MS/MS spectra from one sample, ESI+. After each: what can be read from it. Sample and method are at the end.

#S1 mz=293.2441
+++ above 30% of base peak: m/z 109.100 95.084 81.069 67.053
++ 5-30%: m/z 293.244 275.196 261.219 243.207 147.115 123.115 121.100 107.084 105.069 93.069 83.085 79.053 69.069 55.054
Neutral losses: CH4O to 261.219. By mass alone: 55.054 C4H7+. No confident formula. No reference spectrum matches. It comes off at 6.6 min.

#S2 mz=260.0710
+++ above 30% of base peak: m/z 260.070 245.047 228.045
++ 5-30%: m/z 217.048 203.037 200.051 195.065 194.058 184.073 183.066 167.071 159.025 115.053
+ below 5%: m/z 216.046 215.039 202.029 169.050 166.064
Neutral losses: CH4O to 228.045. By mass alone: 167.071 C9H11O3+. Tentative formulas, best first: C9H14N3O4S+ (score 0.21, explains 67%). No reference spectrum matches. It comes off at 6.6 min.

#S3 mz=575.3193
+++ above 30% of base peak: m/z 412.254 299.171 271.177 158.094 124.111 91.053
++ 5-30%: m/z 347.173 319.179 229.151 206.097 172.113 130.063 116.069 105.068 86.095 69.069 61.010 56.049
By mass alone: 172.113 C12H14N+, 56.049 C3H6N+. No confident formula. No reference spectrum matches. It comes off at 6.6 min.

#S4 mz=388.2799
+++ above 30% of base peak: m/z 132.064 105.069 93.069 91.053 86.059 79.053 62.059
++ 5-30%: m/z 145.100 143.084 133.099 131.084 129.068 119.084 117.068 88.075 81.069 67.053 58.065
By mass alone: 62.059 C2H8NO+, 58.065 C3H8N+. No confident formula. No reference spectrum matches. It comes off at 6.6 min.

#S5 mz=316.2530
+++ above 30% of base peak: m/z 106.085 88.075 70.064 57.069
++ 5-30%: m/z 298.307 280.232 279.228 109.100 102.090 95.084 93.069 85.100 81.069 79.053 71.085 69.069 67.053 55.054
Neutral losses: 2 H2O to 280.232. By mass alone: 57.069 C4H9+, 55.054 C4H7+. No confident formula. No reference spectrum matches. It comes off at 6.6 min.

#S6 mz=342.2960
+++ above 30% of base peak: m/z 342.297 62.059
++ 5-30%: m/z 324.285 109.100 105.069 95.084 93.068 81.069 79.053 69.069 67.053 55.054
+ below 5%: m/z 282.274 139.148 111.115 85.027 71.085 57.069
Neutral losses: H2O to 324.285. By mass alone: 69.069 C5H9+, 62.059 C2H8NO+, 55.054 C4H7+. No confident formula. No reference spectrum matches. It comes off at 6.6 min.

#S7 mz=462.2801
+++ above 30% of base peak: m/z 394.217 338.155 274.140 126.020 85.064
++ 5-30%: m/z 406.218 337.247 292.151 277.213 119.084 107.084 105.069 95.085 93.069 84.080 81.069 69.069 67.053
Neutral losses: C4H8 to 406.218, C5H8 to 394.217. No confident formula. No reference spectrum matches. It comes off at 6.6 min.

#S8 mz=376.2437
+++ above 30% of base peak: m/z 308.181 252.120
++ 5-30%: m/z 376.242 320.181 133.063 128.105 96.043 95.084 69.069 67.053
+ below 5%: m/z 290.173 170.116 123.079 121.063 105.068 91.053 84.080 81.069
Neutral losses: C4H8 to 320.181, C5H8 to 308.181. No confident formula. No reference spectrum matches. It comes off at 6.7 min.

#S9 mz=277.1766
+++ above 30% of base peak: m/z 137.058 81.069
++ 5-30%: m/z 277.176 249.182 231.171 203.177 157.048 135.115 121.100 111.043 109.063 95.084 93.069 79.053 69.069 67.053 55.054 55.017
By mass alone: 69.069 C5H9+, 55.054 C4H7+, 55.017 C3H3O+. No confident formula. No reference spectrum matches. It comes off at 6.7 min.

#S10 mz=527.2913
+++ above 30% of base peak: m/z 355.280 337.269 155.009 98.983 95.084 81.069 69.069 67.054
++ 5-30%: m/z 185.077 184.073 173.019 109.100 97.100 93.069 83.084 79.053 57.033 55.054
By mass alone: 67.054 C5H7+, 57.033 C3H5O+, 55.054 C4H7+. No confident formula. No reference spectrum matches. It comes off at 6.7 min.

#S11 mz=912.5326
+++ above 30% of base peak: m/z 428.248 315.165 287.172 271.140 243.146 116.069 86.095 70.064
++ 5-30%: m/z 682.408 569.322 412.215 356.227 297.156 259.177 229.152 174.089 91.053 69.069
No confident formula. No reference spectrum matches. It comes off at 6.7 min.

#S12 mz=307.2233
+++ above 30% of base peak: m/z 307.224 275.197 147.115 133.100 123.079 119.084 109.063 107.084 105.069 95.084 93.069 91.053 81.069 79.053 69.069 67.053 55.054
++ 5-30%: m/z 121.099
Neutral losses: CH4O to 275.197. By mass alone: 55.054 C4H7+. No confident formula. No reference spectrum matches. It comes off at 6.7 min.

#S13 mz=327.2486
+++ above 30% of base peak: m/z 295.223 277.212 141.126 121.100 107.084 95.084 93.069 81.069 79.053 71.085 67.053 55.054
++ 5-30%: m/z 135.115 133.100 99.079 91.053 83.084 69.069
By mass alone: 55.054 C4H7+. No confident formula. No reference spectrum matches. It comes off at 6.7 min.

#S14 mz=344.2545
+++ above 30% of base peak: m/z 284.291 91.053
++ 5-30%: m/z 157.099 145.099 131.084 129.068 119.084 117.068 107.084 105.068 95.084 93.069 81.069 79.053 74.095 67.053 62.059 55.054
By mass alone: 62.059 C2H8NO+, 55.054 C4H7+. No confident formula. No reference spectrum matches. It comes off at 6.7 min.

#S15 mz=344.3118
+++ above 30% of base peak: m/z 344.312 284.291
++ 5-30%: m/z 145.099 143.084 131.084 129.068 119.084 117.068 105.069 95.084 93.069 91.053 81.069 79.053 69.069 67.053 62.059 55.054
Neutral losses: C2H4O2 to 284.291. By mass alone: 62.059 C2H8NO+, 55.054 C4H7+. No confident formula. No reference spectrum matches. It comes off at 6.8 min.

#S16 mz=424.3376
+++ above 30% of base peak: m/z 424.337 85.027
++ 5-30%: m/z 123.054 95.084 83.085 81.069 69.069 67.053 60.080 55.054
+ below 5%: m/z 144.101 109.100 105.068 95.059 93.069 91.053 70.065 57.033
By mass alone: 69.069 C5H9+, 60.080 C3H10N+, 55.054 C4H7+. No confident formula. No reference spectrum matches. It comes off at 6.8 min.

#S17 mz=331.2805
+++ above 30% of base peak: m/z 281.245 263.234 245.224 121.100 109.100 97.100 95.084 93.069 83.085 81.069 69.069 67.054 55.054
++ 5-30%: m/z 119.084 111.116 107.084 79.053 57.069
By mass alone: 67.054 C5H7+, 57.069 C4H9+, 55.054 C4H7+. No confident formula. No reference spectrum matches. It comes off at 6.8 min.

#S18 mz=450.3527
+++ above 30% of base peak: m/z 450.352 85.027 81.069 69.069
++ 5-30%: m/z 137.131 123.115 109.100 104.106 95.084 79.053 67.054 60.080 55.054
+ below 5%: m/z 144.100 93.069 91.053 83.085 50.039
By mass alone: 67.054 C5H7+, 60.080 C3H10N+, 55.054 C4H7+. No confident formula. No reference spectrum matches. It comes off at 6.8 min.

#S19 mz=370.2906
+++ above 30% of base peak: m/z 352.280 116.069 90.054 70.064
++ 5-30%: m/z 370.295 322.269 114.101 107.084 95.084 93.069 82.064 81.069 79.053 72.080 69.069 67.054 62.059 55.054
Neutral losses: H2O to 352.280. By mass alone: 67.054 C5H7+, 62.059 C2H8NO+, 55.054 C4H7+. No confident formula. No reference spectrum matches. It comes off at 6.8 min.

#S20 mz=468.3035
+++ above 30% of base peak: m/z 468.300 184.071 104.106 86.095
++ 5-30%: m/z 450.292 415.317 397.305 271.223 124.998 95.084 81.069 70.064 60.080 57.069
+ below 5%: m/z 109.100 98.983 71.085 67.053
By mass alone: 60.080 C3H10N+, 57.069 C4H9+. No confident formula. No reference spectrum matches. It comes off at 6.8 min.

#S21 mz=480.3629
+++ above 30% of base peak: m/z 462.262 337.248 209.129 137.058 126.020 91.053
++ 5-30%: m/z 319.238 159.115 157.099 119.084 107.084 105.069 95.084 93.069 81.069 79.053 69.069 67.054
By mass alone: 67.054 C5H7+. No confident formula. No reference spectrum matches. It comes off at 6.8 min.

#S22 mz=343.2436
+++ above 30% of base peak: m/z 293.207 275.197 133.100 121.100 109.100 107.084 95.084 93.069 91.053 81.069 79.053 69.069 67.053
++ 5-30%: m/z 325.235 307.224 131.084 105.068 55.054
By mass alone: 55.054 C4H7+. No confident formula. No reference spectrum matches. It comes off at 6.9 min.

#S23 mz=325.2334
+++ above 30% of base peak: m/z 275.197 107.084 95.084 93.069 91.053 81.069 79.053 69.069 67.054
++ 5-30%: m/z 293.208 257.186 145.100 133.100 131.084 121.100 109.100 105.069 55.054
By mass alone: 67.054 C5H7+, 55.054 C4H7+. No confident formula. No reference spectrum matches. It comes off at 6.9 min.

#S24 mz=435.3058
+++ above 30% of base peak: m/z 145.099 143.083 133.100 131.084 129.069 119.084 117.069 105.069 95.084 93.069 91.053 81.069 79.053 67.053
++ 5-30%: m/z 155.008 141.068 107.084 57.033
By mass alone: 57.033 C3H5O+. No confident formula. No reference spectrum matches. It comes off at 6.9 min.

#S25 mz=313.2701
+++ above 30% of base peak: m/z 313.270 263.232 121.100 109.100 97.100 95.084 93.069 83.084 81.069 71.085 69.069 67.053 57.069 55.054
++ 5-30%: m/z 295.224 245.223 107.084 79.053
By mass alone: 57.069 C4H9+, 55.054 C4H7+. No confident formula. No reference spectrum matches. It comes off at 6.9 min.

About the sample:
Source: Mus musculus
Acquired on: Q Exactive
Material: feces
Strain: C57BL/6J
Method: Q Exactive
Data set: Hyperglycemic Gut Antibiotic Resilience
